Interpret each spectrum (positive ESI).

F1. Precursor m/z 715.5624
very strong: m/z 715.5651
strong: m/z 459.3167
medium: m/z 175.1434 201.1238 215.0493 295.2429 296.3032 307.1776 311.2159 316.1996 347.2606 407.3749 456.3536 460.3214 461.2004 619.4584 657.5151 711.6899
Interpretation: Ion formula probably C46H76NaO4+. A better scan would help confirm this. It comes off at 674 s.

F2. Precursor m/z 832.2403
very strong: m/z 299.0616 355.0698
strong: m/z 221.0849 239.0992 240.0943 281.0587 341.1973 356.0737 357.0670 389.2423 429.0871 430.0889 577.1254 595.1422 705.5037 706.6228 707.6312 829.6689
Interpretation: Reads as siloxane background ion. A better scan would help confirm this. It comes off at 697 s.

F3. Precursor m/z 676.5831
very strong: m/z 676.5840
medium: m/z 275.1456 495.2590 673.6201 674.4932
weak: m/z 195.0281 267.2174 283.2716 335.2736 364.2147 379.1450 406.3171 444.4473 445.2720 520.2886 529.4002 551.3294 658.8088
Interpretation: Ion formula probably C40H79NNaO5+. This ion alone may not settle the call. It comes off at 708 s.

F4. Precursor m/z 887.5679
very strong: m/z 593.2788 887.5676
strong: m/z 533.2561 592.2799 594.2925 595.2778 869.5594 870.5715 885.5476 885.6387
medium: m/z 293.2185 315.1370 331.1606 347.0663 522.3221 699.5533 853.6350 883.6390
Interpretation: Ion formula probably C55H75N4O6+. It comes off at 670 s.
Peaks:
  m/z 887.5676 C55H75N4O6+ precursor
  m/z 869.5594 C55H73N4O5+
  m/z 595.2778 C36H39N2O6+
  m/z 593.2788 C37H39NO6+•
  m/z 592.2799 C36H38N3O5+
  m/z 522.3221 C32H44NO5+
  m/z 347.0663 C19H11N2O5+
  m/z 331.1606 C13H23N4O6+
  m/z 315.1370 C22H19O2+
  m/z 293.2185 C12H29N4O4+

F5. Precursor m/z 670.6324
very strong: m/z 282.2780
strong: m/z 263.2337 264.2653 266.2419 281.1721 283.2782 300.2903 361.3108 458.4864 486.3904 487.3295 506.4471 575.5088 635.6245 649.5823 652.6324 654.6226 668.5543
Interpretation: Likely the lipid Cer 41:0;O4 (C41H83NO5, [M+H]+). Much of the strong signal is not assigned to this ion. It comes off at 649 s.

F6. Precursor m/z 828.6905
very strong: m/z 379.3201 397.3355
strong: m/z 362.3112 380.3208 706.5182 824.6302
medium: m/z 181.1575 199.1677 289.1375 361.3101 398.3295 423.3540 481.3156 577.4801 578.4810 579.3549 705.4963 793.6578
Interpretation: Ion formula probably C48H94NO9+. It comes off at 638 s.

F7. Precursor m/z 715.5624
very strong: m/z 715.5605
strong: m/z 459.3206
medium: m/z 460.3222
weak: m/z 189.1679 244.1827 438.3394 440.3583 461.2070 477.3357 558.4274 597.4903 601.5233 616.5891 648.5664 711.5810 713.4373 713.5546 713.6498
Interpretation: Ion formula probably C46H76NaO4+. It comes off at 675 s.

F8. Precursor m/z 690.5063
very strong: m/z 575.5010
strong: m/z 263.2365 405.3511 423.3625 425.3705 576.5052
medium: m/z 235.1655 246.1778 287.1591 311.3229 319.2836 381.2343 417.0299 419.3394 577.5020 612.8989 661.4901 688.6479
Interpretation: Ion formula probably C37H73NO8P+. Class: Glycerophospholipids. It comes off at 643 s.
Peaks:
  m/z 419.3394 C26H45NO3+•
  m/z 319.2836 C18H39O4+
  m/z 263.2365 C18H31O+

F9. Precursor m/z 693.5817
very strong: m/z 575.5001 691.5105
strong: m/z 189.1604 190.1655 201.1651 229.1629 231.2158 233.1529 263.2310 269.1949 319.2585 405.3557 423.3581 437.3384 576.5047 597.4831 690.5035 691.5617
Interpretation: Ion formula probably C46H77O4+. It comes off at 666 s.

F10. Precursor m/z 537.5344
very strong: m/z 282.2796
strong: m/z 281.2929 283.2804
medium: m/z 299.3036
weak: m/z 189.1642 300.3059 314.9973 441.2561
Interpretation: [M+H]+ of C34H68N2O2; a weak lead is N-[2-(hexadecanoylamino)ethyl]hexadecanamide, CCCCCCCCCCCCCCCC(=O)NCCNC(=O)CCCCCCCCCCCCCCC or something close to it. Class: Fatty Acyls. A better scan would help confirm this. It comes off at 684 s.
Chance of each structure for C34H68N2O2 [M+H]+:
  N-[2-(hexadecanoylamino)ethyl]hexadecanamide, CCCCCCCCCCCCCCCC(=O)NCCNC(=O)CCCCCCCCCCCCCCC, p=59%
  other, p=41%
Peaks:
  m/z 282.2796 C18H36NO+

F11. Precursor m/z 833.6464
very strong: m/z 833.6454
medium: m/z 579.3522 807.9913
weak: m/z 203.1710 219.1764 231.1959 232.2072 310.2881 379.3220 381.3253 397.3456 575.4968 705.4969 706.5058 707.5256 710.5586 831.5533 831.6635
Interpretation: Ion formula probably C48H90NaO9+. This ion alone may not settle the call. It comes off at 638 s.

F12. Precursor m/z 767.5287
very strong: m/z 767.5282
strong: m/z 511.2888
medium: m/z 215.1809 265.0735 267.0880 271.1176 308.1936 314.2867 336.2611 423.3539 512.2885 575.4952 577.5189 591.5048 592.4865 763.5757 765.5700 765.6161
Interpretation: Ion formula probably C41H76NaO11+. This ion alone may not settle the call. It comes off at 650 s.

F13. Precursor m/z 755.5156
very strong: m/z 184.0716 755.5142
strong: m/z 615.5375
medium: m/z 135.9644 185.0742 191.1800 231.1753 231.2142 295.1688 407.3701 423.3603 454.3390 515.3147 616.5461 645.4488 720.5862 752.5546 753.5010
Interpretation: Reads as siloxane background ion. A better scan would help confirm this. It comes off at 662 s.

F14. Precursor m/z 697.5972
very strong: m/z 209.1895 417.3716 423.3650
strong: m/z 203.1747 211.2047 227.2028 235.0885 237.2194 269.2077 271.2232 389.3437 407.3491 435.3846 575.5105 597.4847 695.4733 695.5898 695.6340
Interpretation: Ion formula C42H81O7+; adduct and structure open. A better scan would help confirm this. Much of the strong signal is not assigned to this ion. It comes off at 633 s.

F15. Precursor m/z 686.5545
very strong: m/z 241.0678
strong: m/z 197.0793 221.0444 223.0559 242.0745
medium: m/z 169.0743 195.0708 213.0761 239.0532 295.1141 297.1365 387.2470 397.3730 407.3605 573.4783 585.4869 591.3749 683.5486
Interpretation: Ion formula probably C39H76NO8+. A better scan would help confirm this. Much of the strong signal is not assigned to this ion. It comes off at 659 s.

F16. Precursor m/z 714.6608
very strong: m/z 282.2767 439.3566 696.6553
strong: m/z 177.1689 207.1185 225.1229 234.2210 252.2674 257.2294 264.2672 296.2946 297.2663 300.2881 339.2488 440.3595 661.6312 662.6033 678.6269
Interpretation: Ion formula C43H88NO6+; adduct and structure open. A better scan would help confirm this. It comes off at 656 s.

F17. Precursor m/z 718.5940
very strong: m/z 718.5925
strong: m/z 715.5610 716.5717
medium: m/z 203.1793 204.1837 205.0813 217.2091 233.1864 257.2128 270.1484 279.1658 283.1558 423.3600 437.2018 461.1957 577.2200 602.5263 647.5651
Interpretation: Ion formula probably C42H81NNaO6+. This ion alone may not settle the call. It comes off at 700 s.

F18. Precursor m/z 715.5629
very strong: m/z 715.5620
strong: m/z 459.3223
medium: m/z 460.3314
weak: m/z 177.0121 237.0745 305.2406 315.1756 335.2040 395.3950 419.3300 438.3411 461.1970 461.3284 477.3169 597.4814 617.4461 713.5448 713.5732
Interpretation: Ion formula probably C46H76NaO4+. It comes off at 676 s.
Peaks:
  m/z 715.5620 C46H76NaO4+ precursor
  m/z 460.3314 C30H45NaO2+•
  m/z 459.3223 C30H44NaO2+

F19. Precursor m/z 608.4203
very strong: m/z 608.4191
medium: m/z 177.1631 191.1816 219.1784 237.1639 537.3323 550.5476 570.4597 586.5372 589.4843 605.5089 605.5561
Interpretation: Ion formula probably C36H60NNaO3P+. This ion alone may not settle the call. It comes off at 645 s.

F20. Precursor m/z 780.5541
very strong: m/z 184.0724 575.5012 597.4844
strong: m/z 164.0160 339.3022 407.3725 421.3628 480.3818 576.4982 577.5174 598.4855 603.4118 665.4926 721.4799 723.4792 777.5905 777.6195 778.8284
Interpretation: Ion formula probably C44H79NO8P+. It comes off at 703 s.
Peaks:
  m/z 723.4792 C40H70NO8P+•
  m/z 721.4799 C41H70O8P+
  m/z 577.5174 C37H69O4+
  m/z 576.4982 C36H66NO4+
  m/z 575.5012 C37H67O4+
  m/z 184.0724 C5H15NO4P+

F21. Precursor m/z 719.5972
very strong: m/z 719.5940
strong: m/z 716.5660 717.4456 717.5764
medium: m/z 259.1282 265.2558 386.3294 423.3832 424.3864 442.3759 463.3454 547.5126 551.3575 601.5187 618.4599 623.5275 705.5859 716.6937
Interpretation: Ion formula probably C46H80NaO4+. A better scan would help confirm this. It comes off at 702 s.

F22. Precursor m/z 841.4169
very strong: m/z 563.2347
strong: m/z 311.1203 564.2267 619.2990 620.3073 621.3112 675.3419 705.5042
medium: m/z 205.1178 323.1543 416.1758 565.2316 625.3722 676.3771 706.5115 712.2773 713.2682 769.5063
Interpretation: Ion formula probably C49H61O12+. A better scan would help confirm this. Much of the strong signal is not assigned to this ion. It comes off at 646 s.

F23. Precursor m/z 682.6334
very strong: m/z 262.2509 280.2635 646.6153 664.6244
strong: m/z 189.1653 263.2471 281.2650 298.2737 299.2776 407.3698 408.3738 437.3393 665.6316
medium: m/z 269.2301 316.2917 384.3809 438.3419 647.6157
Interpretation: C42H84NO5+; most likely C42H83NO5 as [M+H]+. No structure assigned. A better scan would help confirm this. It comes off at 633 s.
Peaks:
  m/z 664.6244 C42H82NO4+
  m/z 646.6153 C42H80NO3+
  m/z 298.2737 C18H36NO2+
  m/z 280.2635 C18H34NO+

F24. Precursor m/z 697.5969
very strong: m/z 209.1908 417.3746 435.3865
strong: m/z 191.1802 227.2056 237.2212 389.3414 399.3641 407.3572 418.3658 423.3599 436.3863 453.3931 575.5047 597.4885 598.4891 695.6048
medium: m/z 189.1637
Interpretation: Ion formula probably C42H81O7+. A better scan would help confirm this. It comes off at 633 s.

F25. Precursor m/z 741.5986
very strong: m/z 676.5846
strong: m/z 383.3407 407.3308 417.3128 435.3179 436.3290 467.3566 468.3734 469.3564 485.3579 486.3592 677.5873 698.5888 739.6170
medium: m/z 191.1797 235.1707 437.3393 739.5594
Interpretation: Ion formula probably C47H81O6+. A better scan would help confirm this. It comes off at 709 s.

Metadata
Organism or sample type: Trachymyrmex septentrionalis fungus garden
MS platform: maXis
Method: C18 reversed phase, ESI, maXis Q-TOF
Extract: dichloromethane/methanol
Material: fungus garden
Title: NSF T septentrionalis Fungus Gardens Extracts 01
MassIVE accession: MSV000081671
